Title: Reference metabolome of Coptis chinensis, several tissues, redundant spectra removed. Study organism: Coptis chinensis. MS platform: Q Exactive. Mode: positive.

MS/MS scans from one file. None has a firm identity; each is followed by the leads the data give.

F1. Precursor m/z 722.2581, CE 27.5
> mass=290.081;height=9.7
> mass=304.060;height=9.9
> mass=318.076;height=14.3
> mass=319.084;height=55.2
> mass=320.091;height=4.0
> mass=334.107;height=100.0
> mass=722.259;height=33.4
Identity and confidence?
Candidate ion formulas, none certain: C41H40NO11+ (96% of fragment height).

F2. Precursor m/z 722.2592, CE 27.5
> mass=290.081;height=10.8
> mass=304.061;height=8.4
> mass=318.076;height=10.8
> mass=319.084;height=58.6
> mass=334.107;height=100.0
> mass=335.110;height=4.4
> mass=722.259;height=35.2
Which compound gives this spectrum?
Candidate ion formulas, none certain: C27H45N3NaO18+ (100% of fragment height).

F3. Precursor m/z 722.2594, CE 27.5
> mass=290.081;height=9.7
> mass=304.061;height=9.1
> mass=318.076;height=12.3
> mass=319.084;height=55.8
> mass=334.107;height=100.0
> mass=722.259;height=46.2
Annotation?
Candidate ion formulas, none certain: C41H40NO11+ (100% of fragment height). The first would be C41H39NO11 as [M+H]+. Under C41H40NO11+: main product ions: 334.107 C20H16NO4+, 318.076 C19H12NO4+, 304.061 C18H10NO4+, 290.081 C18H12NO3+.

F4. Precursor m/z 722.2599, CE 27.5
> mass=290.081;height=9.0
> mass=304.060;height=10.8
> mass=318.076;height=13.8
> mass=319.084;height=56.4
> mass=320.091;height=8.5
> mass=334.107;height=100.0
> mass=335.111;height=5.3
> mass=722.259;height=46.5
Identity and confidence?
Candidate ion formulas, none certain: C41H40NO11+ (94% of fragment height).

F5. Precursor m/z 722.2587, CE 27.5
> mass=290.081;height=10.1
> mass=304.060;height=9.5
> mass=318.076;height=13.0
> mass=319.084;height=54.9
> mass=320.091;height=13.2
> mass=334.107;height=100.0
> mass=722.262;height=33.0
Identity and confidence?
Candidate ion formulas, none certain: C27H45N3NaO18+ (100% of fragment height); C41H40NO11+ (96% of fragment height).

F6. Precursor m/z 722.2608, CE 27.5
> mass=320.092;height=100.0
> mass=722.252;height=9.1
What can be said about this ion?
Candidate ion formulas, none certain: C27H49NO19P+ (100% of fragment height).

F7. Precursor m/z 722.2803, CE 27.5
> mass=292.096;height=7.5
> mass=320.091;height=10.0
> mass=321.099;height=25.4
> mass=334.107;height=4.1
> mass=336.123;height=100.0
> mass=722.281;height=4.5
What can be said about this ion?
Candidate ion formulas, none certain: C38H44NO13+ (100% of fragment height). Under C38H44NO13+: main product ions: 336.123 C20H18NO4+, 334.107 C20H16NO4+, 320.091 C19H14NO4+, 292.096 C18H14NO3+.

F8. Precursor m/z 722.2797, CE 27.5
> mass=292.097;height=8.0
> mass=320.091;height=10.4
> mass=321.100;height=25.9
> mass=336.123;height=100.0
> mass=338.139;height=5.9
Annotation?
Candidate ion formulas, none certain: C38H44NO13+ (94% of fragment height); C36H45NNaO13+ (97% of fragment height).

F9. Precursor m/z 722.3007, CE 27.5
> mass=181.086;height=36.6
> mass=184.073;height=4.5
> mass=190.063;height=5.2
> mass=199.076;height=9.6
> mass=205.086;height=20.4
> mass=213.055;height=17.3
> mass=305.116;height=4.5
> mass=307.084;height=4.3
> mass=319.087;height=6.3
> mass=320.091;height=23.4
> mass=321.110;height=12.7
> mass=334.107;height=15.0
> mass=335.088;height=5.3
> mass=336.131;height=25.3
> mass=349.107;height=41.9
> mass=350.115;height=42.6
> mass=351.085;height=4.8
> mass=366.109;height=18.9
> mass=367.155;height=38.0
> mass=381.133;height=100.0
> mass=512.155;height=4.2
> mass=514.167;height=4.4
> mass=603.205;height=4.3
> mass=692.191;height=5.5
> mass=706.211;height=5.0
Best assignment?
Tentative composition C35H48NO15+.
Structure candidates for C35H44O15 [M+NH4]+, most likely first: Woorenoside IV, C=C(CCO)C(=O)OCC1OC(OCC=Cc2cc(OC)c3c(c2)C(COC(C)=O)C(c2cc(OC)c(OC)c(OC)c2)O3)C(O)C(O)C1O, p=19%; other, p=81%
Peak assignments: 381.133 C22H21O6+; 367.155 C22H23O5+; 366.109 C21H18O6+•; 351.085 C20H15O6+; 350.115 C21H18O5+•; 349.107 C21H17O5+; 334.107 C20H16NO4+; 320.091 C16H16O7+•; 319.087 C9H19O12+; 305.116 C20H17O3+; 213.055 C13H9O3+; 205.086 C12H13O3+; 199.076 C13H11O2+; 181.086 C10H13O3+

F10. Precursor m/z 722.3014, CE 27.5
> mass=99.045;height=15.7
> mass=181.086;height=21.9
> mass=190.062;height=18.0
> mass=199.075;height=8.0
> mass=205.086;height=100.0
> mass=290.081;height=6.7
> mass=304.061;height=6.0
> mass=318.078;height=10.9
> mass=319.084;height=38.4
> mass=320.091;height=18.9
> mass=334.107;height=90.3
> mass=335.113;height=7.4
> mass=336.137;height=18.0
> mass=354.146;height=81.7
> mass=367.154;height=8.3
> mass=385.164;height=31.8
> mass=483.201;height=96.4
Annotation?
Tentative composition C35H48NO15+.
Peak assignments: 483.201 C27H31O8+; 385.164 C22H25O6+; 367.154 C22H23O5+; 354.146 C21H22O5+•; 336.137 C21H20O4+•; 334.107 C20H16NO4+; 320.091 C19H14NO4+; 319.084 C19H13NO4+•; 318.078 C19H12NO4+; 304.061 C18H10NO4+; 290.081 C18H12NO3+; 205.086 C12H13O3+; 199.075 C13H11O2+; 190.062 C11H10O3+•; 181.086 C10H13O3+; 99.045 C5H7O2+

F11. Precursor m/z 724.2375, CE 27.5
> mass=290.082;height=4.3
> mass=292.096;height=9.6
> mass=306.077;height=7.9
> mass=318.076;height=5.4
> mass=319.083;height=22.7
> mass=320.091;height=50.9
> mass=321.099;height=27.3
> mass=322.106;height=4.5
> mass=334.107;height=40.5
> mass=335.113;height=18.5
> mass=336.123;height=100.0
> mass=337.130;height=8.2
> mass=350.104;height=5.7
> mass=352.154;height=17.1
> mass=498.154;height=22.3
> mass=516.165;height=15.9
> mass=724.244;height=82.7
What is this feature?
Candidate ion formulas, none certain: C40H38NO12+ (100% of fragment height).

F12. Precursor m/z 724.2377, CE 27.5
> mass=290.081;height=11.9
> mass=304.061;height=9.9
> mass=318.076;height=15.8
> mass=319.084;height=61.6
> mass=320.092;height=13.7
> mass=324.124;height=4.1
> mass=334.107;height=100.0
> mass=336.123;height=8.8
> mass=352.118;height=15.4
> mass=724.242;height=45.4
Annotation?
Candidate ion formulas, none certain: C26H43N3NaO19+ (100% of fragment height); C40H38NO12+ (100% of fragment height).

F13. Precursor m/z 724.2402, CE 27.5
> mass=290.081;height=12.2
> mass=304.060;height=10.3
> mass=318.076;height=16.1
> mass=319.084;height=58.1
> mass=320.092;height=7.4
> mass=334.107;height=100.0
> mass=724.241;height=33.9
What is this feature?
Candidate ion formulas, none certain: C40H38NO12+ (100% of fragment height).

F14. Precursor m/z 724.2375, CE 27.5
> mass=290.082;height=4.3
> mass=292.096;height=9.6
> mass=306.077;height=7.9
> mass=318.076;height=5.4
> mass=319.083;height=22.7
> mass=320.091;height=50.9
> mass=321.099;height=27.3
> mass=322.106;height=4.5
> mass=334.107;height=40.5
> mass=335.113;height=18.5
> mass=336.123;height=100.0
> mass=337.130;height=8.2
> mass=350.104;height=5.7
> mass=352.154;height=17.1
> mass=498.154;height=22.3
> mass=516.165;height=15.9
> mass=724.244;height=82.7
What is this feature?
Candidate ion formulas, none certain: C40H38NO12+ (100% of fragment height).

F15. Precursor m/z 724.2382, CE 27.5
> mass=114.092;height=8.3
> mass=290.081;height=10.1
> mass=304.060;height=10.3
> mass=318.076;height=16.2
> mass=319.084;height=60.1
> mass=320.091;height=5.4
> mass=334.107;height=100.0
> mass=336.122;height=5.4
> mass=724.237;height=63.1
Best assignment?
Candidate ion formulas, none certain: C40H38NO12+ (97% of fragment height). The first would be C40H37NO12 as [M+H]+. Under C40H38NO12+: fragments: 336.122 C20H18NO4+, 334.107 C20H16NO4+, 318.076 C19H12NO4+, 304.060 C18H10NO4+, 290.081 C18H12NO3+, 114.092 C6H12NO+.

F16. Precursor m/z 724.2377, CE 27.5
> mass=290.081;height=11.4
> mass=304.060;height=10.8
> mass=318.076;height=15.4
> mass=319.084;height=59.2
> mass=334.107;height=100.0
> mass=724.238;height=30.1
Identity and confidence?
Candidate ion formulas, none certain: C40H38NO12+ (100% of fragment height).

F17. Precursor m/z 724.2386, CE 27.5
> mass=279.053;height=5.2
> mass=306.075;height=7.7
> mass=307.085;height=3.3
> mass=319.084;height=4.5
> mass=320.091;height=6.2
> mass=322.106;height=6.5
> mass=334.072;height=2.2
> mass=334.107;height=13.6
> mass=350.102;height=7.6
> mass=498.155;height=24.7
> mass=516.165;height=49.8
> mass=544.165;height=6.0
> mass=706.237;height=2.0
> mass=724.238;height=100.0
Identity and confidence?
Candidate ion formulas, none certain: C32H44N3O12P2+ (97% of fragment height).

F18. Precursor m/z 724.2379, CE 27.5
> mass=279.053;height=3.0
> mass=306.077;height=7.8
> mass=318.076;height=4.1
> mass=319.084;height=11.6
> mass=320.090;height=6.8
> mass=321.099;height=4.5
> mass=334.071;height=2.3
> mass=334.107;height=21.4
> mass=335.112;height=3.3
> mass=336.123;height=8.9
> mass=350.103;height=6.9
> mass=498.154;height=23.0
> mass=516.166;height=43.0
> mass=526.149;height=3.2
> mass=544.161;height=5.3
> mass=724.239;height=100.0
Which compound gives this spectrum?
Candidate ion formulas, none certain: C40H38NO12+ (98% of fragment height). The first would be C40H37NO12 as [M+H]+. Under C40H38NO12+: peaks explained: 544.161 C30H26NO9+, 526.149 C30H24NO8+, 516.166 C29H26NO8+, 498.154 C29H24NO7+, 350.103 C20H16NO5+, 336.123 C20H18NO4+, 334.107 C20H16NO4+, 334.071 C19H12NO5+, 318.076 C19H12NO4+, 306.077 C18H12NO4+.

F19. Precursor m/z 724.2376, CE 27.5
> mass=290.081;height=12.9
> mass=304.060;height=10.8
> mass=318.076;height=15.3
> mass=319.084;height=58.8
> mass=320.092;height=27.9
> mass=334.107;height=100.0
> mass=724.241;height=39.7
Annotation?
Candidate ion formulas, none certain: C40H38NO12+ (100% of fragment height).
